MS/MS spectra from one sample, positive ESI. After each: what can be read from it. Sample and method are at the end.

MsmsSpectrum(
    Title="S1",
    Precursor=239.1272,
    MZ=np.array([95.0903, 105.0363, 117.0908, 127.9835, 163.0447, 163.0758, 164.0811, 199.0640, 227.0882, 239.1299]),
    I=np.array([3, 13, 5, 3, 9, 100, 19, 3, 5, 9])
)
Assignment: Likely formula C13H18O4 ([M+H]+, ion C13H19O4+). Class: Benzene and substituted derivatives. This scan alone may not settle the call. (p = 0.93). tR 4.5 min.
Chance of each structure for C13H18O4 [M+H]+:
1-(2-hydroxypropoxy)propan-2-yl benzoate, CC(O)COCC(C)OC(=O)c1ccccc1: 0.17
1-(1-hydroxypropan-2-yloxy)propan-2-yl benzoate, CC(CO)OCC(C)OC(=O)c1ccccc1: 0.08
2-(2-hydroxypropoxy)propyl benzoate, CC(O)COC(C)COC(=O)c1ccccc1: 0.08
3-(3-hydroxypropoxy)propyl benzoate, O=C(OCCCOCCCO)c1ccccc1: 0.05
2-(1-hydroxypropan-2-yloxy)propyl benzoate, CC(CO)OC(C)COC(=O)c1ccccc1: 0.04
something else: 0.58
Assigned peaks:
117.0908: C6H13O2+
163.0758: C10H11O2+ loss of C3H8O2
239.1299: precursor

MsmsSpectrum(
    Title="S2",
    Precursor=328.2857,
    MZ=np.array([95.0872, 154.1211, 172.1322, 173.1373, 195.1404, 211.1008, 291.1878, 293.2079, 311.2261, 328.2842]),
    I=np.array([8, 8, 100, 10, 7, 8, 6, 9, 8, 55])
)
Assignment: Best ion formula, uncertain: C19H38NO3+. (p = 0.60). tR 4.5 min.
Assigned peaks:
95.0872: C7H11+
154.1211: C9H16NO+
172.1322: C9H18NO2+
328.2842: precursor

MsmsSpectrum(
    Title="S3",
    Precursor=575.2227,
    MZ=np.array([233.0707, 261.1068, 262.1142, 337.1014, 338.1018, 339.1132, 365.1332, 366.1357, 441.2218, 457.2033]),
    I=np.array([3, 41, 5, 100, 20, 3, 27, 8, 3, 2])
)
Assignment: Best ion formula, uncertain: C31H36NaO9+. (p = 0.60). tR 4.6 min.
Assigned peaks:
337.1014: C18H18NaO5+
365.1332: C20H22NaO5+

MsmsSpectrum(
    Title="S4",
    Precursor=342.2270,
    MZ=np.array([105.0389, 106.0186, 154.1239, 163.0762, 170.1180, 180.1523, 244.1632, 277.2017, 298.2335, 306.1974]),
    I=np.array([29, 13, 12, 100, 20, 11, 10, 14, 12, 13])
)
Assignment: No annotation. tR 4.6 min.

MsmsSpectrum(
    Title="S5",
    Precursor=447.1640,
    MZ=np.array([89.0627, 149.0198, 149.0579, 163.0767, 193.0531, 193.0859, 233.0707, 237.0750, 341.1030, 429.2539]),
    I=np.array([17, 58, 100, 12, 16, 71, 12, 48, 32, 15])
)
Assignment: Best ion formula, uncertain: C23H27O9+. Another ion of the same compound would help confirm this. Much of the strong signal is not assigned to this ion. tR 4.6 min.

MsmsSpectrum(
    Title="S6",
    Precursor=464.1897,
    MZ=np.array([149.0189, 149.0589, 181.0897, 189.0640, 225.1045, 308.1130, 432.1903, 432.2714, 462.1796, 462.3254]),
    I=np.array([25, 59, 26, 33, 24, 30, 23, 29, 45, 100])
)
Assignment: Best ion formula, uncertain: C23H30NO9+. This scan alone may not settle the call. tR 4.6 min.

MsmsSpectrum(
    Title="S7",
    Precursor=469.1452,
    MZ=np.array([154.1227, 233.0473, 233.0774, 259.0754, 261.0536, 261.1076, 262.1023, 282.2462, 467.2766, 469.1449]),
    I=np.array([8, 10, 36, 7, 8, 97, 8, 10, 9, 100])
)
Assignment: Best ion formula, uncertain: C23H26NaO9+. Another ion of the same compound would help confirm this. (p = 0.73). tR 4.6 min.
Assigned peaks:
233.0774: C11H14NaO4+
259.0754: C16H12NaO2+
261.0536: C15H10NaO3+
261.1076: C13H18NaO4+
469.1449: precursor

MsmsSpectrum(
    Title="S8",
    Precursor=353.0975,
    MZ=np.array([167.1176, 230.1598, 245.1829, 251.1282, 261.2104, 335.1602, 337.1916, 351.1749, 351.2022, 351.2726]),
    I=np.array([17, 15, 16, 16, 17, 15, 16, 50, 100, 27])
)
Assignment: Best ion formula, uncertain: C18H18NaO6+. Another ion of the same compound would help confirm this. Much of the strong signal is not assigned to this ion. tR 4.7 min.

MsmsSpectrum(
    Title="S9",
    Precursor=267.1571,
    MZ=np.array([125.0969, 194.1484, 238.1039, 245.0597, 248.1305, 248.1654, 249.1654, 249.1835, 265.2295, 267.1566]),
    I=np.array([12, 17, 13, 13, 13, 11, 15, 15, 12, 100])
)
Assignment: Best ion formula, uncertain: C15H23O4+. This scan alone may not settle the call. Much of the strong signal is not assigned to this ion. tR 4.7 min.

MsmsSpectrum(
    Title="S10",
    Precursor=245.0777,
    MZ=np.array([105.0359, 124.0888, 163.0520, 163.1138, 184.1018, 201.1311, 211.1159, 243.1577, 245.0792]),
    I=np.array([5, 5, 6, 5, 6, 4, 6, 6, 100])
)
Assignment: Ion formula C12H14NaO4+; adduct and structure open. Another ion of the same compound would help confirm this. tR 4.7 min.

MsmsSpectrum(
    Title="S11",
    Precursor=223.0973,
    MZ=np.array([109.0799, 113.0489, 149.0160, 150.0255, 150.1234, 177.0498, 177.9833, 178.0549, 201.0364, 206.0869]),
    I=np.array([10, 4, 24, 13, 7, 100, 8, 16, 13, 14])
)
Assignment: Ion formula C12H15O4+; adduct and structure open. This scan alone may not settle the call. Much of the strong signal is not assigned to this ion. tR 4.7 min.

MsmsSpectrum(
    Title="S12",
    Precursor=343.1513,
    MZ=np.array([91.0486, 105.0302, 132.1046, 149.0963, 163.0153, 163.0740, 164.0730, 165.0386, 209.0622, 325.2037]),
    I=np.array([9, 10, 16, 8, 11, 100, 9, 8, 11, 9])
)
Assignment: [M+H]+ of C20H22O5; a weak lead is Di(propylene glycol) dibenzoate, CC(COCC(C)OC(=O)c1ccccc1)OC(=O)c1ccccc1 or something close to it. This scan alone may not settle the call. (p = 0.69). tR 4.7 min.
Chance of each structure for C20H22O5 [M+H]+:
Di(propylene glycol) dibenzoate, CC(COCC(C)OC(=O)c1ccccc1)OC(=O)c1ccccc1: 0.35
2-(2-benzoyloxypropoxy)propyl benzoate, CC(COC(=O)c1ccccc1)OCC(C)OC(=O)c1ccccc1: 0.09
3-(3-benzoyloxypropoxy)propyl benzoate, O=C(OCCCOCCCOC(=O)c1ccccc1)c1ccccc1: 0.05
something else: 0.51
Assigned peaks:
149.0963: C10H13O+
163.0740: C10H11O2+

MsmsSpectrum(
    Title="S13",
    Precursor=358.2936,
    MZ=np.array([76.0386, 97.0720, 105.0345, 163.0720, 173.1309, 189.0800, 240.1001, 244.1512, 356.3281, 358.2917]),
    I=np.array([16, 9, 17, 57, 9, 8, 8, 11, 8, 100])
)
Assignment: Fragments with one fitting formula: 76.0386 C2H6NO2+. tR 4.7 min.

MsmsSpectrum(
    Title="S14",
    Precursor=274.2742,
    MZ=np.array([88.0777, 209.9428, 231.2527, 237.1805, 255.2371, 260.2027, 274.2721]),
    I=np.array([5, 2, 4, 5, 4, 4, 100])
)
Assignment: Best ion formula, uncertain: C16H36NO2+. This scan alone may not settle the call. tR 4.7 min.

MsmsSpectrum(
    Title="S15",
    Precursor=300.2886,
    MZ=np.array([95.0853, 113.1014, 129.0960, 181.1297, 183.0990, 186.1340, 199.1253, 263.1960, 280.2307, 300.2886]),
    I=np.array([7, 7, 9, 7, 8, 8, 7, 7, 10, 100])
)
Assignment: Best ion formula, uncertain: C18H38NO2+. This scan alone may not settle the call. tR 4.8 min.

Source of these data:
Source: Homo sapiens
Acquired on: maXis
Preparation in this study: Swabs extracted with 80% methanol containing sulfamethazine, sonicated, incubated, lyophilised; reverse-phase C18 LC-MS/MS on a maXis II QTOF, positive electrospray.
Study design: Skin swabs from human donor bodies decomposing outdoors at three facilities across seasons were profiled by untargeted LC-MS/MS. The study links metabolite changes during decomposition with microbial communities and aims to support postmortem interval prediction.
Sample metadata: method: reverse phase C18, positive ESI, maXis II; material: skin swab; clinical group: deceased; treatment: decomposition of donor body outdoors; extract: 80% methanol
Data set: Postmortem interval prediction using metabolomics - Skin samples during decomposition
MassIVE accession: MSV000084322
